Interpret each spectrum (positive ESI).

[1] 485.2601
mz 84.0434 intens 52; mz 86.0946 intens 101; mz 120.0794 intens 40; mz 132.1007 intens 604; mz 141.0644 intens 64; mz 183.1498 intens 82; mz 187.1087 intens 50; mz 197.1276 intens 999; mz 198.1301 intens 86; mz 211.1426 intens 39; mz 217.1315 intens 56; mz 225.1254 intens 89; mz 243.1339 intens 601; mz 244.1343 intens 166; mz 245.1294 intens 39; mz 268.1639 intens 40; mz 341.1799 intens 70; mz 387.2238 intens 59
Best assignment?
The ion is C22H37N4O8+. This scan alone may not settle the call. It comes off at 2.7 min.
Peak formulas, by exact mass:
  m/z 84.0434 C4H6NO+
  m/z 86.0946 C5H12N+
  m/z 120.0794 C8H10N+
  m/z 132.1007 C6H14NO2+
  m/z 141.0644 C6H9N2O2+
  m/z 197.1276 C10H17N2O2+
  m/z 217.1315 C13H17N2O+
  m/z 225.1254 C16H17O+
  m/z 243.1339 C11H19N2O4+
  m/z 341.1799 C15H25N4O5+
  m/z 387.2238 C17H31N4O6+

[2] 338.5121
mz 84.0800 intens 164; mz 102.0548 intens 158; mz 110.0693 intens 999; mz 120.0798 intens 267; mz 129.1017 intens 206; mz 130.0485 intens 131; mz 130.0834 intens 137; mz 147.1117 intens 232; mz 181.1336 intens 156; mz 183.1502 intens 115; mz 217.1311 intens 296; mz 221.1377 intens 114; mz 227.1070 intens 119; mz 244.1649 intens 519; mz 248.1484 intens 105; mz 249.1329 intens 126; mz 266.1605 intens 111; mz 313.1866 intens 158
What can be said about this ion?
Small ions: 102.0548 C4H8NO2+, 84.0800 C5H10N+. No formula scored well. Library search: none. It comes off at 2.7 min.

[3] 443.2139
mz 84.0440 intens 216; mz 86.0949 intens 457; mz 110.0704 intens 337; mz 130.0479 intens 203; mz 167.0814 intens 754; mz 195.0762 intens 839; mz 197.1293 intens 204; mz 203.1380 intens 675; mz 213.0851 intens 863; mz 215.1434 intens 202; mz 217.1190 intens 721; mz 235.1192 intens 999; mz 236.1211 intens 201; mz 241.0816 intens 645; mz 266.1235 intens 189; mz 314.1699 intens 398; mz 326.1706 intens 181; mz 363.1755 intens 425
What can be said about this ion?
Tentative composition C19H31N4O8+. It comes off at 2.7 min.
Peak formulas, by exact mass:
  m/z 84.0440 C4H6NO+
  m/z 86.0949 C5H12N+
  m/z 110.0704 C5H8N3+
  m/z 167.0814 C8H11N2O2+
  m/z 195.0762 C9H11N2O3+
  m/z 203.1380 C9H19N2O3+
  m/z 213.0851 C9H13N2O4+
  m/z 215.1434 C15H19O+
  m/z 241.0816 C10H13N2O5+
  m/z 266.1235 C10H20NO7+
  m/z 314.1699 C14H24N3O5+
  m/z 326.1706 C15H24N3O5+
  m/z 363.1755 C15H27N2O8+

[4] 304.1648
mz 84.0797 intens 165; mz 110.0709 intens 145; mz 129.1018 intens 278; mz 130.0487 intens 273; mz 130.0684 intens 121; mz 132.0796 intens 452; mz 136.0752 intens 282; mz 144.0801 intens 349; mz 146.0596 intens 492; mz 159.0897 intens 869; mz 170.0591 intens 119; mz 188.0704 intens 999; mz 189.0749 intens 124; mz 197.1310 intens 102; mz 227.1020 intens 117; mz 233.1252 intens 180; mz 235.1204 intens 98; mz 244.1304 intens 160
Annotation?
Likely Val-trp, CC(C)C(N)C(=O)NC(Cc1c[nH]c2ccccc12)C(=O)O or a close isomer (C16H21N3O3, [M+H]+). Likely class: Carboxylic acids and derivatives. It comes off at 2.7 min.
Peak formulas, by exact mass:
  m/z 84.0797 C5H10N+
  m/z 110.0709 C5H8N3+
  m/z 129.1018 C6H13N2O+
  m/z 130.0487 C5H8NO3+
  m/z 132.0796 C9H10N+
  m/z 136.0752 C8H10NO+
  m/z 144.0801 C10H10N+
  m/z 146.0596 C9H8NO+
  m/z 159.0897 C10H11N2+
  m/z 170.0591 C11H8NO+
  m/z 188.0704 C11H10NO2+
  m/z 197.1310 C15H17+
  m/z 233.1252 C13H17N2O2+
  m/z 244.1304 C15H18NO2+
Candidates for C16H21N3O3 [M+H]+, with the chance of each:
  Val-trp, CC(C)C(N)C(=O)NC(Cc1c[nH]c2ccccc12)C(=O)O 26%
  2-(2-aminopentanoylamino)-3-(1H-indol-3-yl)propanoic acid, CCCC(N)C(=O)NC(Cc1c[nH]c2ccccc12)C(=O)O 5%
  tryptophylvaline, CC(C)C(NC(=O)C(N)Cc1c[nH]c2ccccc12)C(=O)O 4%
  other 65%

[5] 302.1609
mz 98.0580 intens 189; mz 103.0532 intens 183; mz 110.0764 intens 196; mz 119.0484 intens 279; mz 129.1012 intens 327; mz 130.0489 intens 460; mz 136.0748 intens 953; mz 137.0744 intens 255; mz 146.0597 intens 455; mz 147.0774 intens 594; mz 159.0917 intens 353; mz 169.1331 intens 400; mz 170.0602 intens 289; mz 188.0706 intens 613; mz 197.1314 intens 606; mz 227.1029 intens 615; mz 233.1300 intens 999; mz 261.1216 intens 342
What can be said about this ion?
Small ions: 130.0489 C5H8NO3+. No formula scored well. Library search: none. It comes off at 2.8 min.

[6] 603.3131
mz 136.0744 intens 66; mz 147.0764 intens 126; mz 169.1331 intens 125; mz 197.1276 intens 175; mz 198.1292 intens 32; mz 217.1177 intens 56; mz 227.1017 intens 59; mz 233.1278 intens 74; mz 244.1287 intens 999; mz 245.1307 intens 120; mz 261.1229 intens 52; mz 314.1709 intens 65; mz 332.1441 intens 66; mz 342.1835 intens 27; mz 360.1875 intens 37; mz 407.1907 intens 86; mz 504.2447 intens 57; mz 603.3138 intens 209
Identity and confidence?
Likely CC(C)C(N)C(=O)N1CCCC1C(=O)NC(Cc1ccc(O)cc1)C(=O)N1CCCC1C(=O)NC(CCC(N)=O)C(=O)O or a close isomer (C29H42N6O8, [M+H]+). Likely class: Polypeptides. It comes off at 2.8 min.
Peak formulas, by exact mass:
  m/z 136.0744 C8H10NO+
  m/z 147.0764 C5H11N2O3+
  m/z 169.1331 C9H17N2O+
  m/z 197.1276 C10H17N2O2+
  m/z 233.1278 C13H17N2O2+
  m/z 244.1287 C10H18N3O4+
  m/z 261.1229 C14H17N2O3+
  m/z 332.1441 C13H22N3O7+
  m/z 504.2447 C24H34N5O7+
  m/z 603.3138 precursor
Candidates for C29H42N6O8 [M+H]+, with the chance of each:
  CC(C)C(N)C(=O)N1CCCC1C(=O)NC(Cc1ccc(O)cc1)C(=O)N1CCCC1C(=O)NC(CCC(N)=O)C(=O)O 80%
  other 20%

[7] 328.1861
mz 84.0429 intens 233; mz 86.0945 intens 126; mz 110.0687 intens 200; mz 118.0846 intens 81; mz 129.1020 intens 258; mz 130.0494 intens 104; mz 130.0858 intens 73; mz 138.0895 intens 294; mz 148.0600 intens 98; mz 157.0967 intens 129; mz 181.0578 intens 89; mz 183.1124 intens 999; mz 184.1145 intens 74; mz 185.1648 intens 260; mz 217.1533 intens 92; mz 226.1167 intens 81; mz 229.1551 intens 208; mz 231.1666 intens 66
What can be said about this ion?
Tentative composition C15H26N3O5+. It comes off at 2.8 min.
Peak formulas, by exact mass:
  m/z 84.0429 C4H6NO+
  m/z 118.0846 C5H12NO2+
  m/z 129.1020 C6H13N2O+
  m/z 130.0494 C5H8NO3+
  m/z 130.0858 C6H12NO2+
  m/z 138.0895 C8H12NO+
  m/z 148.0600 C5H10NO4+
  m/z 157.0967 C7H13N2O2+
  m/z 183.1124 C9H15N2O2+
  m/z 185.1648 C10H21N2O+
  m/z 217.1533 C10H21N2O3+
  m/z 226.1167 C10H16N3O3+

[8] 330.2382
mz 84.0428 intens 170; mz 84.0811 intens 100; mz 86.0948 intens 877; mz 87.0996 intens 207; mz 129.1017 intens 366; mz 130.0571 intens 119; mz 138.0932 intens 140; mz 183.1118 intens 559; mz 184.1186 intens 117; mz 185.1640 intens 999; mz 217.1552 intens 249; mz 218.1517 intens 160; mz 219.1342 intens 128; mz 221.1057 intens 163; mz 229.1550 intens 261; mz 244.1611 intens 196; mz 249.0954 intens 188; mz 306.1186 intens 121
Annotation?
Tentative composition C16H32N3O4+. It comes off at 2.8 min.
Peak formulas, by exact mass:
  m/z 84.0428 C4H6NO+
  m/z 84.0811 C5H10N+
  m/z 86.0948 C5H12N+
  m/z 129.1017 C6H13N2O+
  m/z 183.1118 C9H15N2O2+
  m/z 185.1640 C10H21N2O+
  m/z 217.1552 C10H21N2O3+
  m/z 218.1517 C14H20NO+
  m/z 219.1342 C9H19N2O4+
  m/z 229.1550 C11H21N2O3+
Candidates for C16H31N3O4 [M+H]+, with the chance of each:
  Leu-Val-Val, CC(C)CC(N)C(=O)NC(C(=O)NC(C(=O)O)C(C)C)C(C)C 18%
  Ile-Val-Val, CCC(C)C(N)C(=O)NC(C(=O)NC(C(=O)O)C(C)C)C(C)C 10%
  Val-Ile-Val, CCC(C)C(NC(=O)C(N)C(C)C)C(=O)NC(C(=O)O)C(C)C 5%
  other 67%

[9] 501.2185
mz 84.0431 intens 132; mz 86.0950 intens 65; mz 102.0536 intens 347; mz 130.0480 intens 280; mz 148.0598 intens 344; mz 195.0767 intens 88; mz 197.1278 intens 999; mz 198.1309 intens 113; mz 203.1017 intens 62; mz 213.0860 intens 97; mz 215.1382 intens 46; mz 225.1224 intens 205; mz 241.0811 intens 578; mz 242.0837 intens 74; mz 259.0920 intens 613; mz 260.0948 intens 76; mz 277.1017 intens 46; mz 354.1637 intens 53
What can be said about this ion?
Ion C21H33N4O10+, likely [M+H]+ of C21H32N4O10; structure open. Likely class: Polypeptides. It comes off at 2.9 min.
Peak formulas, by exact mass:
  m/z 84.0431 C4H6NO+
  m/z 86.0950 C5H12N+
  m/z 102.0536 C4H8NO2+
  m/z 148.0598 C5H10NO4+
  m/z 195.0767 C9H11N2O3+
  m/z 197.1278 C10H17N2O2+
  m/z 203.1017 C8H15N2O4+
  m/z 213.0860 C9H13N2O4+
  m/z 215.1382 C10H19N2O3+
  m/z 225.1224 C11H17N2O3+
  m/z 241.0811 C10H13N2O5+
  m/z 259.0920 C10H15N2O6+
  m/z 277.1017 C10H17N2O7+
  m/z 354.1637 C16H24N3O6+
Candidates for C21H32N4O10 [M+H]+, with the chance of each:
  CC(C)CC(NC(=O)C1CCC(=O)N1)C(=O)NC(CCC(=O)O)C(=O)NC(CCC(=O)O)C(=O)O (in silico) 8%
  CCC(C)C(NC(=O)C1CCC(=O)N1)C(=O)NC(CCC(=O)O)C(=O)NC(CCC(=O)O)C(=O)O (in silico) 7%
  other 85%

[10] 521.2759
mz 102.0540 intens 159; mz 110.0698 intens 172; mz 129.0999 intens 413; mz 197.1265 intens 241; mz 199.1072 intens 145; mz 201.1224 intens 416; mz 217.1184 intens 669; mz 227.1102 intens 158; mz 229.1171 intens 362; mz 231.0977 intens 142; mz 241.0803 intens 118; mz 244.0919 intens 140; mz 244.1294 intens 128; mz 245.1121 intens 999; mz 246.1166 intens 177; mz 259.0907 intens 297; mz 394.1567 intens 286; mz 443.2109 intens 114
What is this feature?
Small ions: 102.0540 C4H8NO2+. No formula scored well. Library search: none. It comes off at 2.9 min.

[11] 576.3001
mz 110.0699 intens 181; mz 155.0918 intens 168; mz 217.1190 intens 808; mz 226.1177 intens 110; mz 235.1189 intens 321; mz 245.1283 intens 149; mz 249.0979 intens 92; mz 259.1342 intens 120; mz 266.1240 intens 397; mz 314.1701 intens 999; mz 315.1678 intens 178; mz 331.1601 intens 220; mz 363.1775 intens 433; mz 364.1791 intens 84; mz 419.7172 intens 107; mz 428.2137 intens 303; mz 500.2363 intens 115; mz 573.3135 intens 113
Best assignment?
No formula scored well. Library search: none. It comes off at 2.9 min.

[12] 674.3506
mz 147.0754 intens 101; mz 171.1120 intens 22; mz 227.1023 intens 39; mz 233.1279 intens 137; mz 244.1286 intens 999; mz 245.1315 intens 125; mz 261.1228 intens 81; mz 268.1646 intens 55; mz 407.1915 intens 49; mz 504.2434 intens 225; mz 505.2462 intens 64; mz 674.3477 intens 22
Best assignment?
Tentatively CC(N)C(=O)NC(C(=O)N1CCCC1C(=O)NC(Cc1ccc(O)cc1)C(=O)N1CCCC1C(=O)NC(CCC(N)=O)C(=O)O)C(C)C or a related isomer (C32H47N7O9, [M+H]+). It comes off at 2.9 min.
Peak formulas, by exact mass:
  m/z 147.0754 C5H11N2O3+
  m/z 233.1279 C13H17N2O2+
  m/z 261.1228 C14H17N2O3+
  m/z 268.1646 C13H22N3O3+
  m/z 674.3477 precursor
Candidates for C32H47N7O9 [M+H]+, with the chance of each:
  CC(N)C(=O)NC(C(=O)N1CCCC1C(=O)NC(Cc1ccc(O)cc1)C(=O)N1CCCC1C(=O)NC(CCC(N)=O)C(=O)O)C(C)C 51%
  other 49%

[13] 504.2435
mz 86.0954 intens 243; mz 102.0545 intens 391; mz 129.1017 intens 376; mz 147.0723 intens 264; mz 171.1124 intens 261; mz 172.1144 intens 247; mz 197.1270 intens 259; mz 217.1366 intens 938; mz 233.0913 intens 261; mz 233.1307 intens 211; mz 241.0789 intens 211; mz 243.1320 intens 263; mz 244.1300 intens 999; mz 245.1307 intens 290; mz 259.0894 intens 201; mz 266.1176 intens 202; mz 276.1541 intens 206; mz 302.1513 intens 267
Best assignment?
Tentative composition C24H34N5O7+. This spectrum alone may not be enough to confirm it. It comes off at 3.0 min.
Peak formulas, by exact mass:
  m/z 86.0954 C5H12N+
  m/z 102.0545 C4H8NO2+
  m/z 129.1017 C6H13N2O+
  m/z 171.1124 C8H15N2O2+
  m/z 197.1270 C10H17N2O2+
  m/z 233.0913 C12H13N2O3+
  m/z 233.1307 C18H17+
  m/z 243.1320 C11H19N2O4+
  m/z 266.1176 C17H16NO2+
  m/z 276.1541 C11H22N3O5+
  m/z 302.1513 C21H20NO+

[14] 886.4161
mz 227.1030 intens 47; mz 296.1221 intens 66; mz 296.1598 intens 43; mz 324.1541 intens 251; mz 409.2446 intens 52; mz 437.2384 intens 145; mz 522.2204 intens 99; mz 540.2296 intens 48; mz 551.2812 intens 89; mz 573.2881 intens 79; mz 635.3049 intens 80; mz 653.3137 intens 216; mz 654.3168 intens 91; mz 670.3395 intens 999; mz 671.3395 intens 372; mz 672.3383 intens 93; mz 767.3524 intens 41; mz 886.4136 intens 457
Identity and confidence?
Ion C37H60N9O16+, likely [M+H]+ of C37H59N9O16; structure open. It comes off at 3.1 min.
Peak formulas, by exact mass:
  m/z 767.3524 C33H51N8O13+
  m/z 886.4136 precursor

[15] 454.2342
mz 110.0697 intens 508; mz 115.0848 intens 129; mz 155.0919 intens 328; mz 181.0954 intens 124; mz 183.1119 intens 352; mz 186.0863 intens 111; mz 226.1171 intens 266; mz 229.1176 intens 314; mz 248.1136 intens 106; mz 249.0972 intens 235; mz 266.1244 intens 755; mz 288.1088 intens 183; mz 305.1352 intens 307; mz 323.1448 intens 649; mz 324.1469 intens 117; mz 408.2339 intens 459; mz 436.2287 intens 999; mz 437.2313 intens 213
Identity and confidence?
Small ions: 115.0848 C5H11N2O+. No formula scored well. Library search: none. It comes off at 3.1 min.

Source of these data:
Source: Staphylococcus aureus
Instrument: impact
Study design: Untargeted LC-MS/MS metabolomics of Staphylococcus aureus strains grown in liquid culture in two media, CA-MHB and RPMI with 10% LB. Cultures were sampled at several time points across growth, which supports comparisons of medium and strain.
Run details: time: 2.0 h; medium: CA-MHB; method: positive polarity, MS2; strain: LAC
Data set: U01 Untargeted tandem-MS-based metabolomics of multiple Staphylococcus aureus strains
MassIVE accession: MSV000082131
